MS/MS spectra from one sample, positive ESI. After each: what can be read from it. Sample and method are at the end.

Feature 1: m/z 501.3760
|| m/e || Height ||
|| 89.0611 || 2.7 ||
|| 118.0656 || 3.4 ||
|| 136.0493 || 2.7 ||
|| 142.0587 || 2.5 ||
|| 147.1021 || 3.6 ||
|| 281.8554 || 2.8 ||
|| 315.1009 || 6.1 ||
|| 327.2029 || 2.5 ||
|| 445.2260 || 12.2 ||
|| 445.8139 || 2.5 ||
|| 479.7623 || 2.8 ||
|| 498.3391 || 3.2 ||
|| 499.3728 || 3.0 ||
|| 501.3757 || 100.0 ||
Best ion formula, uncertain: C26H54NaO7+. This ion alone may not settle the call. Retention time: 404 s.

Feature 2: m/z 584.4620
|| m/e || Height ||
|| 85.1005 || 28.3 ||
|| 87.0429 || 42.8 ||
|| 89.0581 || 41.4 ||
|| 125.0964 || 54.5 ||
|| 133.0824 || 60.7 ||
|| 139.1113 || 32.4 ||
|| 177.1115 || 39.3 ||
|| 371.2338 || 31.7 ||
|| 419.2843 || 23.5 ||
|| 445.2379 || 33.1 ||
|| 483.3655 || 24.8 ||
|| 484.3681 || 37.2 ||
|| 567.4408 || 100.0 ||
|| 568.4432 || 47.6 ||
By mass alone: 125.0964 C8H13O+, 87.0429 C4H7O2+, 85.1005 C6H13+. No confident formula. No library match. Retention time: 405 s.

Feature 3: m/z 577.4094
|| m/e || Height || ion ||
|| 157.1049 || 3.7 ||  ||
|| 379.3366 || 4.1 || C28H43+ ||
|| 397.3459 || 100.0 || C28H45O+ ||
|| 398.3496 || 27.7 ||  ||
|| 399.3577 || 7.3 ||  ||
|| 413.3766 || 3.5 ||  ||
|| 415.3615 || 4.6 ||  ||
|| 416.3625 || 7.0 ||  ||
|| 446.1577 || 3.1 ||  ||
|| 560.4172 || 3.3 ||  ||
|| 574.4214 || 3.3 ||  ||
|| 575.3361 || 3.9 ||  ||
|| 575.4201 || 24.6 ||  ||
|| 577.4094 || 9.8 || precursor ||
Best ion formula, uncertain: C34H57O7+. A better scan would help confirm this. (p = 0.81). Retention time: 416 s.

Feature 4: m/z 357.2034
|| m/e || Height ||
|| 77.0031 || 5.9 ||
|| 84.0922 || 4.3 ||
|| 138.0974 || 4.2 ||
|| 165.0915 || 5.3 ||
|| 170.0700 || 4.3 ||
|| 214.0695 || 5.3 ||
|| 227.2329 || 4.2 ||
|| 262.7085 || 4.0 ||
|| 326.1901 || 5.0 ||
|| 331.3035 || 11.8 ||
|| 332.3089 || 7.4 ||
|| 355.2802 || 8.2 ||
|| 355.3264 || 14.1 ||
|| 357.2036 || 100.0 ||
Composition C20H30NaO4+; not identified further. This ion alone may not settle the call. Retention time: 442 s.

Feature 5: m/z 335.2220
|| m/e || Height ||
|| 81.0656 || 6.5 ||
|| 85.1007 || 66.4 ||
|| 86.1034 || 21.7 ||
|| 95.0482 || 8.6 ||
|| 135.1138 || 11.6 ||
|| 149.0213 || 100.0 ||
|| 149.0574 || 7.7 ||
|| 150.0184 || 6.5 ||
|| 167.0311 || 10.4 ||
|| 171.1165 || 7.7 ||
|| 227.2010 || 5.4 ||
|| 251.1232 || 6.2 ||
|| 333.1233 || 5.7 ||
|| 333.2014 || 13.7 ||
C20H31O4+; most likely C20H30O4 as [M+H]+. No structure assigned. Much of the strong signal is not assigned to this ion. Retention time: 443 s.

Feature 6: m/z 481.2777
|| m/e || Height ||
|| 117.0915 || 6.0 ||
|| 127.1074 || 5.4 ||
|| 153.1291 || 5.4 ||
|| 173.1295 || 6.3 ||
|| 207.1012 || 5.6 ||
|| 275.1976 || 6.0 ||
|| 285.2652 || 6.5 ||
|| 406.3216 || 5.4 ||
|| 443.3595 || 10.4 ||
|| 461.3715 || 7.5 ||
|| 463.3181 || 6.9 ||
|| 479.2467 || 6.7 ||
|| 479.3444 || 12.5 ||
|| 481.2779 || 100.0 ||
Best ion formula, uncertain: C24H42NaO8+. This ion alone may not settle the call. Retention time: 445 s.

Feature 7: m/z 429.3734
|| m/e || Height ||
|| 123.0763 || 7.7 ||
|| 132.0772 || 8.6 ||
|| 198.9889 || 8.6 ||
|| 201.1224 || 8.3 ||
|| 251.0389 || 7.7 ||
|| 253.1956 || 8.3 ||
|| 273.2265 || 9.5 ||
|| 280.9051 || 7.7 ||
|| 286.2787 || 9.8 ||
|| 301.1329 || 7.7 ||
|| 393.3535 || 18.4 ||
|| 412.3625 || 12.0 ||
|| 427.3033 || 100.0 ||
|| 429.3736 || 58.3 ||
Best ion formula, uncertain: C29H49O2+. A better scan would help confirm this. Retention time: 445 s.

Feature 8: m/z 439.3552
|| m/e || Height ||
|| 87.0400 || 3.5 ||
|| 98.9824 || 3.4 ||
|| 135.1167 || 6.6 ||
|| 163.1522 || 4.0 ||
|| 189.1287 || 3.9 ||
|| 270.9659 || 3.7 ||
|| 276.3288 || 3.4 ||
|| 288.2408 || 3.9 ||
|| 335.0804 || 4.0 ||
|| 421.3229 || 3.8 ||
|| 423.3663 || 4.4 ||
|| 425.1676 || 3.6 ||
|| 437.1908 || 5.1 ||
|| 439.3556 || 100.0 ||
Best ion formula, uncertain: C30H47O2+. A better scan would help confirm this. Retention time: 495 s.

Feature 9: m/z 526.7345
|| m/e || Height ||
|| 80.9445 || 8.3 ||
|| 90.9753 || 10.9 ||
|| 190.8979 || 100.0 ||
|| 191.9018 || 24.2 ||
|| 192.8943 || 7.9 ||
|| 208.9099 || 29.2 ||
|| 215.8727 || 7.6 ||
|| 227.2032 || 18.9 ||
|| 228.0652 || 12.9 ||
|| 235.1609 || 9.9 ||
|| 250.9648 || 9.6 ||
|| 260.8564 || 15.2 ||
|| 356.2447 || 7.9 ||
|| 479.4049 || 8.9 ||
Reads as inorganic or metal-containing ion. (p = 0.65). Retention time: 573 s.

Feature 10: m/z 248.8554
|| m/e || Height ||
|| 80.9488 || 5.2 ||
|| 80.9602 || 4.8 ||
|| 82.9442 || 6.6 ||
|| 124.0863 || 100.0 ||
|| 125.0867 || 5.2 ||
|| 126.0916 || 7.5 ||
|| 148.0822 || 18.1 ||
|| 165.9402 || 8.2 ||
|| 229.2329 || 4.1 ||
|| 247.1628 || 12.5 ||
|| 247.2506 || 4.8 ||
No confident formula. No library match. Retention time: 576 s.

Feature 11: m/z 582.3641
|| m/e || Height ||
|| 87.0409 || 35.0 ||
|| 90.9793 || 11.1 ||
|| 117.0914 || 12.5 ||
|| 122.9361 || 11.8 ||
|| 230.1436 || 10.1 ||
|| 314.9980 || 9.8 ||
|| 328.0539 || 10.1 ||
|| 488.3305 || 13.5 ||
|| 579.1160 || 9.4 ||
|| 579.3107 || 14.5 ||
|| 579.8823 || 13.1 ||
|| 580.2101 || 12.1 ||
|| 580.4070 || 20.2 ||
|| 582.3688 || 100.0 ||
By mass alone: 117.0914 C6H13O2+. No confident formula. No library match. Retention time: 614 s.

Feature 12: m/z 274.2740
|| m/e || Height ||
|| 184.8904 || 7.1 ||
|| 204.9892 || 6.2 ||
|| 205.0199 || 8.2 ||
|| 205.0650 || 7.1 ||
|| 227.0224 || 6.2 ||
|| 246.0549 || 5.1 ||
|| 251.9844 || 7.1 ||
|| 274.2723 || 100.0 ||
Best ion formula, uncertain: C16H36NO2+. Retention time: 630 s.

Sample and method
Organism: Homo sapiens
Instrument: maXis impact HD
This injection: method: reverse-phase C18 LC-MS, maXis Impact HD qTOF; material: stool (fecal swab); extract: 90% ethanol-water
Study: American Gut Phase 1 - Metabolomics
Tags: human, stool, fecal, metabolome
